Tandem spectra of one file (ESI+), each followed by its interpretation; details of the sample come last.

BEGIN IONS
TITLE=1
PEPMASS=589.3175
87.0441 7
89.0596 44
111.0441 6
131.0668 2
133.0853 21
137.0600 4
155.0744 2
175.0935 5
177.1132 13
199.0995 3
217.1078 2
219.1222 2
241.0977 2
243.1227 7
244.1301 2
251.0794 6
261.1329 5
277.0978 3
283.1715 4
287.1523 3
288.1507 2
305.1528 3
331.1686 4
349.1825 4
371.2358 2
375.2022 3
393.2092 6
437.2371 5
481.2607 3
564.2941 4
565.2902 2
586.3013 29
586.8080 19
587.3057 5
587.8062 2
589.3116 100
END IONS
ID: By mass alone: 137.0600 C8H9O2+, 111.0441 C6H7O2+, 89.0596 C4H9O2+, 87.0441 C4H7O2+. Often a marker: 89.0596 (polyethylene glycol unit); isomers are possible. Observed at 2.7 min.

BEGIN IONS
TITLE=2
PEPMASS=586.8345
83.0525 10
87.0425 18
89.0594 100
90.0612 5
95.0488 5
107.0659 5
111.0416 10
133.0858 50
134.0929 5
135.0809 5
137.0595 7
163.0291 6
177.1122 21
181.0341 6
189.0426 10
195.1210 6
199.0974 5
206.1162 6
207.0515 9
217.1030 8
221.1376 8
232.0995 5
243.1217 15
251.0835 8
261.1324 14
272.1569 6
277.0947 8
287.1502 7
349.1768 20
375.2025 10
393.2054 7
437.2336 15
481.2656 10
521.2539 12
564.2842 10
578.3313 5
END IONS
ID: By mass alone: 135.0809 C9H11O+, 133.0858 C6H13O3+, 89.0594 C4H9O2+. Often a marker: 133.0858 (polyethylene glycol unit), 89.0594 (polyethylene glycol unit); isomers are possible. Observed at 2.7 min.

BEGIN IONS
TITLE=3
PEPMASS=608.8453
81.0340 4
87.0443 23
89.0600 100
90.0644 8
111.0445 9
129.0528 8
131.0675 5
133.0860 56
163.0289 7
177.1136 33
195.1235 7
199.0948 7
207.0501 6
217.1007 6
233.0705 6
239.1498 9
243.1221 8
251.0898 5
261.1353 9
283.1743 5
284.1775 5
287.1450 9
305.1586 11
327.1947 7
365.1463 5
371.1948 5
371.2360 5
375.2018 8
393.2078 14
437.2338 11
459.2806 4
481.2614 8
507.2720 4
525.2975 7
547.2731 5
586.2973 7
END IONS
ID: By mass alone: 133.0860 C6H13O3+, 111.0445 C6H7O2+, 89.0600 C4H9O2+, 87.0443 C4H7O2+. Often a marker: 133.0860 (polyethylene glycol unit), 89.0600 (polyethylene glycol unit); isomers are possible. Observed at 2.7 min.

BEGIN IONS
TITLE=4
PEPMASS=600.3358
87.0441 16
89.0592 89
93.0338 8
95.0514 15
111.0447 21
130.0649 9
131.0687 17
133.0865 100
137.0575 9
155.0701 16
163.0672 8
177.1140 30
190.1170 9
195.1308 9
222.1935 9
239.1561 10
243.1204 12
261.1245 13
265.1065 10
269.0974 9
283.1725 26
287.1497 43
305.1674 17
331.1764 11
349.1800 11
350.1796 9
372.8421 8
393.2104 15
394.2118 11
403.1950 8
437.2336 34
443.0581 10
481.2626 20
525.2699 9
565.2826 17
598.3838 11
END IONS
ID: By mass alone: 155.0701 C8H11O3+, 130.0649 C9H8N+, 93.0338 C6H5O+, 89.0592 C4H9O2+, 87.0441 C4H7O2+. Often a marker: 89.0592 (polyethylene glycol unit); isomers are possible. Observed at 2.7 min.

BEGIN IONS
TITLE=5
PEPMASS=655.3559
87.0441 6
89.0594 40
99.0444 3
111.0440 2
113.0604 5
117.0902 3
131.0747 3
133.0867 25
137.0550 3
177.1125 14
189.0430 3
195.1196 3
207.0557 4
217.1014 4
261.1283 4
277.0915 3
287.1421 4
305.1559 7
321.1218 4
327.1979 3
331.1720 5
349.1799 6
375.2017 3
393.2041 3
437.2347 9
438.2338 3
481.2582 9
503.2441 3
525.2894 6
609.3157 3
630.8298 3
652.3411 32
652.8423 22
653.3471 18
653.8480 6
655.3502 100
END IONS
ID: By mass alone: 111.0440 C6H7O2+, 99.0444 C5H7O2+, 89.0594 C4H9O2+, 87.0441 C4H7O2+. Often a marker: 89.0594 (polyethylene glycol unit); isomers are possible. Observed at 2.7 min.

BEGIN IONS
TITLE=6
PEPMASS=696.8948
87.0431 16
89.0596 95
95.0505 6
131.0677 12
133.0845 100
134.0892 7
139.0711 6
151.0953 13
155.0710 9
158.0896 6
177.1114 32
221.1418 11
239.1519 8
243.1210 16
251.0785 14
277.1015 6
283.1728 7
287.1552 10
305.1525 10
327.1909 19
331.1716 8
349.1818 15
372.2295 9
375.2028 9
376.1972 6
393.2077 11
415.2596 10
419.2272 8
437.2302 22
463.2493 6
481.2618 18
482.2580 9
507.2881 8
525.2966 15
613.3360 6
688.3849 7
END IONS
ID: By mass alone: 89.0596 C4H9O2+, 87.0431 C4H7O2+. Often a marker: 89.0596 (polyethylene glycol unit); isomers are possible. Observed at 2.8 min.

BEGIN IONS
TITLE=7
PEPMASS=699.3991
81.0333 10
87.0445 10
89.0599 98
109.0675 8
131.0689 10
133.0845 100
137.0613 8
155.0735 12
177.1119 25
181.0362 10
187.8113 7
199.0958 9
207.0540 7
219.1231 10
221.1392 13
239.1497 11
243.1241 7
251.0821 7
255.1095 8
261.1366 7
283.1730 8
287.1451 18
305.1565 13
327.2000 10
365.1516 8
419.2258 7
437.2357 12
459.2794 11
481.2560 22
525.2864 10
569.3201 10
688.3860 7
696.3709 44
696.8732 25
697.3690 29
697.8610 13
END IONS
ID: By mass alone: 89.0599 C4H9O2+, 87.0445 C4H7O2+. Often a marker: 89.0599 (polyethylene glycol unit); isomers are possible. Observed at 2.8 min.

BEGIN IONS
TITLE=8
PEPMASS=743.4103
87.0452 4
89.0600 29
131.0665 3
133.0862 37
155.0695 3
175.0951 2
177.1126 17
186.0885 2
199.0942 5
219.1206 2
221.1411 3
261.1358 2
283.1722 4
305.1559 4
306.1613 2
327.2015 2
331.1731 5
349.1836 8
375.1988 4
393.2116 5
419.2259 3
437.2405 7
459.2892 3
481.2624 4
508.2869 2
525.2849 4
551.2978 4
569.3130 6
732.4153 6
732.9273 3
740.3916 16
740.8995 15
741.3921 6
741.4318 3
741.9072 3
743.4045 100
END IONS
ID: By mass alone: 133.0862 C6H13O3+, 89.0600 C4H9O2+. Often a marker: 133.0862 (polyethylene glycol unit), 89.0600 (polyethylene glycol unit); isomers are possible. Observed at 2.8 min.

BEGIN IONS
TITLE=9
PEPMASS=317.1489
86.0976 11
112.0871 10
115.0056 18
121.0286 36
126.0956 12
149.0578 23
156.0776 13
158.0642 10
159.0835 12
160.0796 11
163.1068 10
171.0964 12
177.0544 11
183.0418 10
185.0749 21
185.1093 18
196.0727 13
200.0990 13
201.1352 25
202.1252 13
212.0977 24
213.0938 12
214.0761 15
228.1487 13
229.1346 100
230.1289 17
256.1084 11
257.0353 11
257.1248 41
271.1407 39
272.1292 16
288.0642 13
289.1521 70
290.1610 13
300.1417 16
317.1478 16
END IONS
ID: Ion formula C17H21N2O4+; adduct and structure open. A better scan would help confirm this. Observed at 2.8 min.

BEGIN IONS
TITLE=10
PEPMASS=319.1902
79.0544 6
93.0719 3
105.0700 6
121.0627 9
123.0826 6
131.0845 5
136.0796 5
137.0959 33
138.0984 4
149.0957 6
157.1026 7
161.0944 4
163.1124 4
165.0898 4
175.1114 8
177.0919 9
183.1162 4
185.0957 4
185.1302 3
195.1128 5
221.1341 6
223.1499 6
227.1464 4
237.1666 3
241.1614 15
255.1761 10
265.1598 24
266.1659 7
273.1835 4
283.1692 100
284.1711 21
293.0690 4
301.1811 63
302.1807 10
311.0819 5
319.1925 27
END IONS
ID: Ion formula C19H27O4+; adduct and structure open. Observed at 2.9 min.

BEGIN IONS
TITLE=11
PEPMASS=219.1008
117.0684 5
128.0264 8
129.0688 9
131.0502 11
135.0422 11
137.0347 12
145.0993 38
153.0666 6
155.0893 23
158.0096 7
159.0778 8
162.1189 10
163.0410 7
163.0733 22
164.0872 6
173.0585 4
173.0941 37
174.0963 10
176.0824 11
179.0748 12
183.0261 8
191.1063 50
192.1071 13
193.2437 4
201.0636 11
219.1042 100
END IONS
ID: Mass differences fit CO to 191.1063, CH2O2 to 173.0941, C2H2O3 to 145.0993. By mass alone: 129.0688 C10H9+. Observed at 2.9 min.

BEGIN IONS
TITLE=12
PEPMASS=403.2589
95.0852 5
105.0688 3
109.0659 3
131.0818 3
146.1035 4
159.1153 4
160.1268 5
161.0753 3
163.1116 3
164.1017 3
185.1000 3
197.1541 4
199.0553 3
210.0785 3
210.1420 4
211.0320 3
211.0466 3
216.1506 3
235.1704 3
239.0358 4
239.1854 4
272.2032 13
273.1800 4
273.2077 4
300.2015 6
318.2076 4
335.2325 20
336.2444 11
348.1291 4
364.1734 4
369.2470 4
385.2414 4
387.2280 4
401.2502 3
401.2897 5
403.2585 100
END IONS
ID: Tentative composition C23H35N2O4+. Observed at 3.0 min.

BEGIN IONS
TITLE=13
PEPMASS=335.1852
89.0600 8
97.0639 8 C6H9O+
109.0640 15 C7H9O+
133.1031 10
162.0554 9
167.0948 7
170.0537 10
174.0934 8
187.0659 10
187.1198 12
201.1274 8 C14H17O+
205.0679 7
205.1225 18 C13H17O2+
211.1151 7
213.1318 8
214.1370 7
215.1461 17
225.1272 13 C16H17O+
244.1836 8
253.1599 46
256.1102 11
269.1951 8
271.1133 8
271.1691 98 C18H23O2+
272.1711 38
287.1874 10
289.1795 100 C18H25O3+
290.1865 38 C18H26O3+•
294.0728 9
296.0982 9
297.0895 9
303.2173 8
304.1137 9
311.1414 9
317.1833 9
327.3824 13
END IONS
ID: Ion C19H27O5+, likely [M+H]+ of C19H26O5; structure open. Observed at 3.1 min.

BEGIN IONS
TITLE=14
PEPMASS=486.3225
135.0784 2
145.1000 3 C11H13+
147.0773 6
149.1309 2
156.1013 2
164.1123 3
168.1035 3
175.1065 4
177.1110 5
185.1425 2
199.1261 9
221.1379 6
263.1430 3 C19H19O+
265.1650 4
269.1866 5
270.1967 3
271.1980 3
273.2201 6 C19H29O+
309.1893 5
316.2672 3
327.1988 2
356.1880 3
379.2762 4
408.2950 9
409.2995 4
426.2998 60 C27H40NO3+
427.0302 2
427.3097 11
428.3105 5
429.3267 4
430.3279 13 C27H44NO3+
468.3171 6
469.3133 4
472.3458 3
483.2267 2
486.3226 100 C29H44NO5+ precursor
END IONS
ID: Tentative composition C29H44NO5+. A better scan would help confirm this. Observed at 3.1 min.

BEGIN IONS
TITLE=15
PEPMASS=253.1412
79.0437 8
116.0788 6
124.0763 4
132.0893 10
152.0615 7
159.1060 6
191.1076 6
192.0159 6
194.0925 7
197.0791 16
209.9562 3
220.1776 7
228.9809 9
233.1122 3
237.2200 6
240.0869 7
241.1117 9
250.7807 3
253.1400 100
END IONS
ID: Mass differences fit C4H8 to 197.0791. Observed at 3.1 min.

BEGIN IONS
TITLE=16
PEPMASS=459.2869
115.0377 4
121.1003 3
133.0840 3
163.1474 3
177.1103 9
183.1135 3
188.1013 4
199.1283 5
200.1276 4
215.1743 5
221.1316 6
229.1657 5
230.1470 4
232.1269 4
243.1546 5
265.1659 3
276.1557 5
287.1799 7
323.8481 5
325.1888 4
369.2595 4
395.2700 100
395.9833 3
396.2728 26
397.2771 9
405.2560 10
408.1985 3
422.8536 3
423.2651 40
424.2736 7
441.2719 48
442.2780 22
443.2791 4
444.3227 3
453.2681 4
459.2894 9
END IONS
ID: Mass differences fit 2 H2O to 423.2651, 3 H2O to 405.2560, CH2O2 + H2O to 395.2700. Observed at 3.3 min.

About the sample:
Sample origin: Homo sapiens
Acquired on: maXis
Study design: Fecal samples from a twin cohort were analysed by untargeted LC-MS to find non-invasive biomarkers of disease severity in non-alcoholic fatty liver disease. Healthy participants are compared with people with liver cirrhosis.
Run details: clinical group: healthy; extract: methanol-water (1:1); material: feces; method: reverse phase C18, ESI positive, maXis II
Project: twin study
